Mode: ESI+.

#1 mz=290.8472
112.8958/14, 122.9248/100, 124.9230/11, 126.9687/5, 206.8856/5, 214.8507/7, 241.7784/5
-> Reads as inorganic or metal-containing ion. Retention 0.6 min.

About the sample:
MS platform: Q Exactive
Study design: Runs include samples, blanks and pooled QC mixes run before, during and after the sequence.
Study: Laboratory UC Berkeley Metabolomics
Keywords: metabolomics, LC/MS
Repository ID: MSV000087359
